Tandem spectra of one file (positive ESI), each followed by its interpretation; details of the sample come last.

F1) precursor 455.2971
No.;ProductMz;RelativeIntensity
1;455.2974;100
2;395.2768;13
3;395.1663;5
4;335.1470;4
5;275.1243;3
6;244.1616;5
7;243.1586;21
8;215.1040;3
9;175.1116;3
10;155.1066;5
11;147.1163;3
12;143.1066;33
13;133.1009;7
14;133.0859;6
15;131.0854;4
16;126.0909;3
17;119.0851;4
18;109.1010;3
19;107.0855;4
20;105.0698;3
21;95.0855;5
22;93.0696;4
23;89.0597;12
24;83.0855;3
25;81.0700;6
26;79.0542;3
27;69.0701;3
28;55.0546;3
Neutral losses: C2H4O2 to 395.2768. Low-mass fragments fit 147.1163 C11H15+, 131.0854 C10H11+, 119.0851 C9H11+, 109.1010 C8H13+, 107.0855 C8H11+, 105.0698 C8H9+, 95.0855 C7H11+, 93.0696 C7H9+, 89.0597 C4H9O2+, 83.0855 C6H11+, 81.0700 C6H9+, 79.0542 C6H7+, 69.0701 C5H9+, 55.0546 C4H7+. Eluted at 265 s.

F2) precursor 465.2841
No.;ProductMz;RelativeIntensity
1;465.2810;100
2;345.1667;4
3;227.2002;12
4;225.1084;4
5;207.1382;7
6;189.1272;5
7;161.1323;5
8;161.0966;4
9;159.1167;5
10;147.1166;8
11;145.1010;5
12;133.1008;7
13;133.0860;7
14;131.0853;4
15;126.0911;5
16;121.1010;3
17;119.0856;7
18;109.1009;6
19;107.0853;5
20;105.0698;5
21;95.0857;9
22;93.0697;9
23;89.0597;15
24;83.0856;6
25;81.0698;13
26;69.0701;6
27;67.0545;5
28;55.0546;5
Low-mass fragments fit 161.1323 C12H17+, 159.1167 C12H15+, 147.1166 C11H15+, 145.1010 C11H13+, 131.0853 C10H11+, 121.1010 C9H13+, 119.0856 C9H11+, 109.1009 C8H13+, 107.0853 C8H11+, 105.0698 C8H9+, 95.0857 C7H11+, 93.0697 C7H9+, 89.0597 C4H9O2+, 83.0856 C6H11+, 81.0698 C6H9+, 69.0701 C5H9+, 67.0545 C5H7+, 55.0546 C4H7+. Eluted at 280 s.

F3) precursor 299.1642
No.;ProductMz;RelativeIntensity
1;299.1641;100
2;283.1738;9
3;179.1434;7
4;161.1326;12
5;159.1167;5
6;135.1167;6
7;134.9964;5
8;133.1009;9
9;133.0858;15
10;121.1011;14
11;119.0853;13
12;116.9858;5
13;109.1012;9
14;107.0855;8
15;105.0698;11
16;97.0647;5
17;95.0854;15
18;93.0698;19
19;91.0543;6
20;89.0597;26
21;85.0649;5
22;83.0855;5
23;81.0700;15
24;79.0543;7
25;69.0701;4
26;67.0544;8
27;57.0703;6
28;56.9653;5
Tentative composition C19H23O3+. Estimated probability 0.83. Eluted at 283 s.
Fragment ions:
  m/z 299.1641 precursor
  m/z 179.1434 C12H19O+ (loss of C7H4O2)
  m/z 161.1326 C12H17+ (loss of C7H6O3)
  m/z 159.1167 C12H15+ (loss of C7H8O3)
  m/z 135.1167 C10H15+ (loss of C9H8O3)
  m/z 121.1011 C9H13+ (loss of C10H10O3)
  m/z 119.0853 C9H11+ (loss of C10H12O3)
  m/z 109.1012 C8H13+ (loss of C11H10O3)
  m/z 107.0855 C8H11+ (loss of C11H12O3)
  m/z 105.0698 C8H9+ (loss of C11H14O3)
  m/z 97.0647 C6H9O+
  m/z 95.0854 C7H11+
  m/z 93.0698 C7H9+
  m/z 91.0543 C7H7+
  m/z 85.0649 C5H9O+
  m/z 83.0855 C6H11+
  m/z 81.0700 C6H9+
  m/z 79.0543 C6H7+
  m/z 69.0701 C5H9+
  m/z 67.0544 C5H7+
  m/z 57.0703 C4H9+

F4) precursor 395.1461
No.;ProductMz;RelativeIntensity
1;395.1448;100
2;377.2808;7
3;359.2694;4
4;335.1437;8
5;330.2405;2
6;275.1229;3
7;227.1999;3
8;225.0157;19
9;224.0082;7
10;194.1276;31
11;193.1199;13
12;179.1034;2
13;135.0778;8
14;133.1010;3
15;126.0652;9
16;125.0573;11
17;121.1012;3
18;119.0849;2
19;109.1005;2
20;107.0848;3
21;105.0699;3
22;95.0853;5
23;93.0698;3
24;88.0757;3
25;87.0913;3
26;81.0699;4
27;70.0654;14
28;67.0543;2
Low-mass fragments fit 126.0652 C5H8N3O+, 121.1012 C9H13+, 119.0849 C9H11+, 109.1005 C8H13+, 107.0848 C8H11+, 105.0699 C8H9+, 95.0853 C7H11+, 93.0698 C7H9+, 88.0757 C4H10NO+, 87.0913 C4H11N2+, 81.0699 C6H9+, 70.0654 C4H8N+, 67.0543 C5H7+. Eluted at 285 s.

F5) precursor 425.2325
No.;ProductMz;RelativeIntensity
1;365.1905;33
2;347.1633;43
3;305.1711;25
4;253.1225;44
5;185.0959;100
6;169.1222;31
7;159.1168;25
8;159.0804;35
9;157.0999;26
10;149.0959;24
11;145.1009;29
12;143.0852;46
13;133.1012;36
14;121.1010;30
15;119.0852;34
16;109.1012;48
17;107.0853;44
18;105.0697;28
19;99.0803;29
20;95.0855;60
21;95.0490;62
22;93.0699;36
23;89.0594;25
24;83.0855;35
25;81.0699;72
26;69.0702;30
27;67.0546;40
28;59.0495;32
Tentative composition C26H33O5+. Estimated probability 0.83. Eluted at 289 s.
Fragment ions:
  m/z 347.1633 C23H23O3+ (loss of C3H10O2)
  m/z 253.1225 C17H17O2+ (loss of C9H16O3)
  m/z 185.0959 C13H13O+
  m/z 169.1222 C10H17O2+
  m/z 159.1168 C12H15+
  m/z 159.0804 C11H11O+
  m/z 149.0959 C10H13O+
  m/z 145.1009 C11H13+
  m/z 143.0852 C11H11+
  m/z 121.1010 C9H13+
  m/z 119.0852 C9H11+
  m/z 109.1012 C8H13+
  m/z 107.0853 C8H11+
  m/z 105.0697 C8H9+
  m/z 99.0803 C6H11O+
  m/z 95.0855 C7H11+
  m/z 95.0490 C6H7O+
  m/z 93.0699 C7H9+
  m/z 83.0855 C6H11+
  m/z 81.0699 C6H9+
  m/z 69.0702 C5H9+
  m/z 67.0546 C5H7+
  m/z 59.0495 C3H7O+

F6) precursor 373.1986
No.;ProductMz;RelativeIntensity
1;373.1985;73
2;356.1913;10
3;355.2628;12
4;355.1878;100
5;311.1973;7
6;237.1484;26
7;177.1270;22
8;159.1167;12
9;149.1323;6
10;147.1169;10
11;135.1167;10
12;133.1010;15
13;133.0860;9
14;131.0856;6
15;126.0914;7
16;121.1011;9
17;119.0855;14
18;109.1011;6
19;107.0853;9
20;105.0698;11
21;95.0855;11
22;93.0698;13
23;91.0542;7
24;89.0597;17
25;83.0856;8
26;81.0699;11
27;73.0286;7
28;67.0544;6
Tentative composition C20H30NaO5+. Estimated probability 0.59. Eluted at 289 s.
Fragment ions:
  m/z 373.1985 precursor
  m/z 355.1878 C20H28NaO4+ (loss of H2O)
  m/z 311.1973 C19H28NaO2+ (loss of CH2O3)
  m/z 237.1484 C14H21O3+ (loss of C6H9NaO2)
  m/z 177.1270 C12H17O+ (loss of C8H13NaO4)
  m/z 159.1167 C12H15+
  m/z 149.1323 C11H17+
  m/z 147.1169 C11H15+
  m/z 135.1167 C10H15+
  m/z 131.0856 C10H11+
  m/z 121.1011 C9H13+
  m/z 119.0855 C9H11+
  m/z 109.1011 C8H13+
  m/z 107.0853 C8H11+
  m/z 105.0698 C8H9+
  m/z 95.0855 C7H11+
  m/z 93.0698 C7H9+
  m/z 91.0542 C7H7+
  m/z 83.0856 C6H11+
  m/z 81.0699 C6H9+
  m/z 73.0286 C3H5O2+
  m/z 67.0544 C5H7+

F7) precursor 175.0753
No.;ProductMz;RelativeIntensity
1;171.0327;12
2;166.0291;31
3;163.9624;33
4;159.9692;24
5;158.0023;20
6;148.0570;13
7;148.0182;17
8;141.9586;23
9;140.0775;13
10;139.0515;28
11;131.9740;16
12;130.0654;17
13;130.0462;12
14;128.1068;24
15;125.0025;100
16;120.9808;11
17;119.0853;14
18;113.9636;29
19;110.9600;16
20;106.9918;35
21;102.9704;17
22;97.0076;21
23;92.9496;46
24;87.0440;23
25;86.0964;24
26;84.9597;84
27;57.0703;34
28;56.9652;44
Low-mass fragments fit 130.0654 C9H8N+, 119.0853 C9H11+, 86.0964 C5H12N+, 57.0703 C4H9+. Eluted at 294 s.

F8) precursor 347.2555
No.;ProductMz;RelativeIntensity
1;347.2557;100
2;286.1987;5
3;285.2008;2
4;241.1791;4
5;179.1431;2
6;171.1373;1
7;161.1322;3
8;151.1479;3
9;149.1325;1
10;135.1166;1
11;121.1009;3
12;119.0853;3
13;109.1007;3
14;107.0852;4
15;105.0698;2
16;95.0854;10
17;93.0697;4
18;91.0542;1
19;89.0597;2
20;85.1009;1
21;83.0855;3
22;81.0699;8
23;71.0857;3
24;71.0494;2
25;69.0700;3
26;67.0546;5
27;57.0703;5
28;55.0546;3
Tentative composition C22H35O3+. A better scan would help confirm this. Estimated probability 0.63. Eluted at 305 s.
Fragment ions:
  m/z 347.2557 precursor
  m/z 241.1791 C14H25O3+ (loss of C8H10)
  m/z 179.1431 C12H19O+ (loss of C10H16O2)
  m/z 171.1373 C10H19O2+ (loss of C12H16O)
  m/z 161.1322 C12H17+ (loss of C10H18O3)
  m/z 151.1479 C11H19+ (loss of C11H16O3)
  m/z 149.1325 C11H17+ (loss of C11H18O3)
  m/z 135.1166 C10H15+
  m/z 121.1009 C9H13+
  m/z 119.0853 C9H11+
  m/z 109.1007 C8H13+
  m/z 107.0852 C8H11+
  m/z 105.0698 C8H9+
  m/z 95.0854 C7H11+
  m/z 93.0697 C7H9+
  m/z 91.0542 C7H7+
  m/z 85.1009 C6H13+
  m/z 83.0855 C6H11+
  m/z 81.0699 C6H9+
  m/z 71.0857 C5H11+
  m/z 71.0494 C4H7O+
  m/z 69.0700 C5H9+
  m/z 67.0546 C5H7+
  m/z 57.0703 C4H9+
  m/z 55.0546 C4H7+

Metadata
Sample origin: Homo sapiens
Instrument: Q Exactive
Study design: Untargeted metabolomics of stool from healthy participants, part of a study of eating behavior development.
Extract: ethanol-water (9:1)
Method: C18 RP-UHPLC, Q Exactive, positive mode
Clinical group: healthy
Material: stool
Data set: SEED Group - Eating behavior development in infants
